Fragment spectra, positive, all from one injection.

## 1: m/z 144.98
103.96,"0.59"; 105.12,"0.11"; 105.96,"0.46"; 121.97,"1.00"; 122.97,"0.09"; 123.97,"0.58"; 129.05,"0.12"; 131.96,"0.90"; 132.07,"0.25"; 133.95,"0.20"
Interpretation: Likely inorganic or metal-containing ion. (p = 0.80). Retention time: 13.1 min.

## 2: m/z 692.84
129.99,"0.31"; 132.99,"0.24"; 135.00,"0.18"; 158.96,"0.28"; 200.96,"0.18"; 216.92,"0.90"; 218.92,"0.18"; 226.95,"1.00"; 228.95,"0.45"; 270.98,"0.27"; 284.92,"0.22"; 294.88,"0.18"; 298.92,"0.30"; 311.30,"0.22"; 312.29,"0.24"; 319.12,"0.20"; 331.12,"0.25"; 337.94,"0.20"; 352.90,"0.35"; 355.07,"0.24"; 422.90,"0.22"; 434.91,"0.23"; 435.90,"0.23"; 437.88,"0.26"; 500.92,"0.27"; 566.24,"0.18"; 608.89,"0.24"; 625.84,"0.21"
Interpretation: Likely inorganic or metal-containing ion. (p = 0.65). Retention time: 12.9 min.

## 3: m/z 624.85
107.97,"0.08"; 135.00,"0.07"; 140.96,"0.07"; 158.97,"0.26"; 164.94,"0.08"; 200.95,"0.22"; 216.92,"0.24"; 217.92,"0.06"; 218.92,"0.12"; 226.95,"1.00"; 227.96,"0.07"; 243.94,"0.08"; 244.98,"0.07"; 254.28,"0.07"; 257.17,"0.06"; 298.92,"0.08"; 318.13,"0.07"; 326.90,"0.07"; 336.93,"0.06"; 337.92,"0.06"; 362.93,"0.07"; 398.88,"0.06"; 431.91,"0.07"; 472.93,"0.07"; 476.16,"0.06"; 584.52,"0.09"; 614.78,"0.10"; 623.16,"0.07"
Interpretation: Likely inorganic or metal-containing ion. (p = 0.65). Retention time: 13.1 min.

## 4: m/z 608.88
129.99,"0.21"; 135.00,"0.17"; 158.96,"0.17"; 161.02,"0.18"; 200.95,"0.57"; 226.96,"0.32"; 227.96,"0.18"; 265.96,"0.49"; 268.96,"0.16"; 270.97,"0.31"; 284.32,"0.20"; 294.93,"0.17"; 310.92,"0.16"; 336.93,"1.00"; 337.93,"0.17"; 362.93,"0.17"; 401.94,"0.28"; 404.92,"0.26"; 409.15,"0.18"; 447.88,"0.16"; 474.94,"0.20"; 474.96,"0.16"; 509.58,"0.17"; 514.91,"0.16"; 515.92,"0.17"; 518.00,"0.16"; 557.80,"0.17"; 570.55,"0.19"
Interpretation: Likely inorganic or metal-containing ion. (p = 0.65). Retention time: 12.6 min.

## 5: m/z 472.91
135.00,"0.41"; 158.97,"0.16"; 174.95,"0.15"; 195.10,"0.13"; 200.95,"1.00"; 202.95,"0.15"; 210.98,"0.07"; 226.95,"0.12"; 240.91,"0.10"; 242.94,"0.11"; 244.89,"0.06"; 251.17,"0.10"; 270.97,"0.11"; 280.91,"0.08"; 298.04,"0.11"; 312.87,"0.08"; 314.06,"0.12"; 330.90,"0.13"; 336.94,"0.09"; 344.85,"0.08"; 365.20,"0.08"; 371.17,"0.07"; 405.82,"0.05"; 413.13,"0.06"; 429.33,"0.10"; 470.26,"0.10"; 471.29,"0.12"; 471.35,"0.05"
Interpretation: Likely inorganic or metal-containing ion. (p = 0.65). Retention time: 13.1 min.

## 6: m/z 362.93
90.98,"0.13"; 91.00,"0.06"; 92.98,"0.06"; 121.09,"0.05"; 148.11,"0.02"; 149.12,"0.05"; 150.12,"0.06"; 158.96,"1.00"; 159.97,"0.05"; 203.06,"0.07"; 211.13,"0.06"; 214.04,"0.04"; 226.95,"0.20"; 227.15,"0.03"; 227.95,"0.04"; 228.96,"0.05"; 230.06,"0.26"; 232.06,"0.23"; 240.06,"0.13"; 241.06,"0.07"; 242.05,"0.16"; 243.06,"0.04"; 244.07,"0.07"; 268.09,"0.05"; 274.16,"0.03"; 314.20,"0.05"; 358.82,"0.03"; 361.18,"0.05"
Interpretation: Likely inorganic or metal-containing ion. A better scan would help confirm this. (p = 0.66). Retention time: 13.1 min.

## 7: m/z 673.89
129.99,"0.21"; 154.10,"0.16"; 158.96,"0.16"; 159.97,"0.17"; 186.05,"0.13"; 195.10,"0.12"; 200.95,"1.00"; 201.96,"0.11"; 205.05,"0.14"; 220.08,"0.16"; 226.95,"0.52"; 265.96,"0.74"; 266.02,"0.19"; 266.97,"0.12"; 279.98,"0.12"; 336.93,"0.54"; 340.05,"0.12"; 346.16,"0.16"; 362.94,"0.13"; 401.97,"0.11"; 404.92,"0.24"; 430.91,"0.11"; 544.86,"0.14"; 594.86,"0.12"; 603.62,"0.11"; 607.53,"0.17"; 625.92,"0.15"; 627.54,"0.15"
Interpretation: Likely inorganic or metal-containing ion. (p = 0.65). Retention time: 13.0 min.

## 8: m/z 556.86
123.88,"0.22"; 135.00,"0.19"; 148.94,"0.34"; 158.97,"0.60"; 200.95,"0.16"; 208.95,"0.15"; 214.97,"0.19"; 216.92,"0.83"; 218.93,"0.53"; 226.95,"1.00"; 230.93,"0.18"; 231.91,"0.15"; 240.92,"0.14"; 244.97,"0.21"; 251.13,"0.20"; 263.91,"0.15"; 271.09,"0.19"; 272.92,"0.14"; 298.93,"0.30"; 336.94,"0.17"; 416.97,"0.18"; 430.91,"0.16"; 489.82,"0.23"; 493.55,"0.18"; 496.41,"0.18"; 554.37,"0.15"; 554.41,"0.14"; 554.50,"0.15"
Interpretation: Likely inorganic or metal-containing ion. (p = 0.65). Retention time: 13.0 min.

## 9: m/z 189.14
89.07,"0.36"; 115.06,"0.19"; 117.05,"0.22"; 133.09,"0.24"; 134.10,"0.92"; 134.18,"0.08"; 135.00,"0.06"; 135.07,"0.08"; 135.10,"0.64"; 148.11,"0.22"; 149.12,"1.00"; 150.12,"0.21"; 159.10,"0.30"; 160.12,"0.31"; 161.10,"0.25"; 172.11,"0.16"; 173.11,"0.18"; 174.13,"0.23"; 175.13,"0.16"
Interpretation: Composition C12H17N2+; not identified further. Retention time: 12.7 min.

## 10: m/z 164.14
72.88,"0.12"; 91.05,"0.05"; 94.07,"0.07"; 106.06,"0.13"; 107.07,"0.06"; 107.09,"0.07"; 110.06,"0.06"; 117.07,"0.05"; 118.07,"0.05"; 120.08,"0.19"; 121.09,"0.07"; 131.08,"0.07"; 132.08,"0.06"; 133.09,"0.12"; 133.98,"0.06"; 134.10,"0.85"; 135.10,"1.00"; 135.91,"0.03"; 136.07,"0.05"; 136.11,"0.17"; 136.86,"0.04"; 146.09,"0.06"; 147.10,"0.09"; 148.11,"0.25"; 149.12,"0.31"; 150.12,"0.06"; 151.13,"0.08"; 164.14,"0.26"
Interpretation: Likely formula C11H17N ([M+H]+, ion C11H18N+). Retention time: 13.1 min.

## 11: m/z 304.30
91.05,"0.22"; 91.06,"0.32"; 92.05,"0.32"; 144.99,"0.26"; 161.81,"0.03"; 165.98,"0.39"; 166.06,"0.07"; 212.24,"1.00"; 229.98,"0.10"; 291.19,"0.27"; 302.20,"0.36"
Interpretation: Ion formula probably C21H38N+. Retention time: 12.7 min.

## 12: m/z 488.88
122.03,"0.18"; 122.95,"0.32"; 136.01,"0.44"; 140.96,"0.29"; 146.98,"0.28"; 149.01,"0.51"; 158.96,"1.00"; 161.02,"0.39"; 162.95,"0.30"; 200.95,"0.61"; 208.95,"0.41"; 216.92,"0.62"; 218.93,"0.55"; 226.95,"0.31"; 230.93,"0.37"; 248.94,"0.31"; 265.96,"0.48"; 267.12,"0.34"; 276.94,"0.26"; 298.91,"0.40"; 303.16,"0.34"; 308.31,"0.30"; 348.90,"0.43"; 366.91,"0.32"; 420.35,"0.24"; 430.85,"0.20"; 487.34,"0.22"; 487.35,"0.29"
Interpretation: Likely inorganic or metal-containing ion. (p = 0.65). Retention time: 13.1 min.

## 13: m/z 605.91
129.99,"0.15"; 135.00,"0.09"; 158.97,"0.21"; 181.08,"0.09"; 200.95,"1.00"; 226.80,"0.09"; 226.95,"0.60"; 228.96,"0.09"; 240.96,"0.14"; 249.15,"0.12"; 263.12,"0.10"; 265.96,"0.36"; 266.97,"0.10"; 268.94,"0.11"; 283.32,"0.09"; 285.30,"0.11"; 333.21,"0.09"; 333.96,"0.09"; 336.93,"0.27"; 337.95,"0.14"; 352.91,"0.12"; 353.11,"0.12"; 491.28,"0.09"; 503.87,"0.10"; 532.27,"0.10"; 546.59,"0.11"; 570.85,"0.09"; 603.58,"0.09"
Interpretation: Likely inorganic or metal-containing ion. (p = 0.65). Retention time: 13.0 min.

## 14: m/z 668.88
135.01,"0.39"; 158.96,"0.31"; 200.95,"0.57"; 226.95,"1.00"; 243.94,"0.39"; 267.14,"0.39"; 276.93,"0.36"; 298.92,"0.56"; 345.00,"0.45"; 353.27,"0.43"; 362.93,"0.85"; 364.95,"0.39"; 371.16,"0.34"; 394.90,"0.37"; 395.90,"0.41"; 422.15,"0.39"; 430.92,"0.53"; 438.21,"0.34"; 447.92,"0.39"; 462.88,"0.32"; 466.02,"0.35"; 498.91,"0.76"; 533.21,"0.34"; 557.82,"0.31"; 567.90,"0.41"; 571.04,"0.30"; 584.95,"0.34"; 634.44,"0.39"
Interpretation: Likely inorganic or metal-containing ion. (p = 0.65). Retention time: 12.9 min.

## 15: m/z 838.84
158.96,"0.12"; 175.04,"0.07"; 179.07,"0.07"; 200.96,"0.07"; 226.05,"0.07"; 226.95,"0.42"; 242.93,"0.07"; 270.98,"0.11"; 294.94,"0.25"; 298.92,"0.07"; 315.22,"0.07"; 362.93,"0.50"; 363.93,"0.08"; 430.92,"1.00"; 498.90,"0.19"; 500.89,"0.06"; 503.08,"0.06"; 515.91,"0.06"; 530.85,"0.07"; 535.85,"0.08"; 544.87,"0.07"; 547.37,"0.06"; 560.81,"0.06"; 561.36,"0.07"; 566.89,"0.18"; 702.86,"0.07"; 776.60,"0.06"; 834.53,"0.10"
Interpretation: Likely salt cluster ion: C12H12O24Na13+. A better scan would help confirm this. (p = 0.68). Retention time: 12.8 min.

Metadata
Organism or sample type: Homo sapiens
Acquired on: maXis
Run details: material: sputum; method: Bruker maXis qTOF, positive mode, LC-MS/MS; clinical group: cystic fibrosis; extract: ethyl acetate then methanol
Data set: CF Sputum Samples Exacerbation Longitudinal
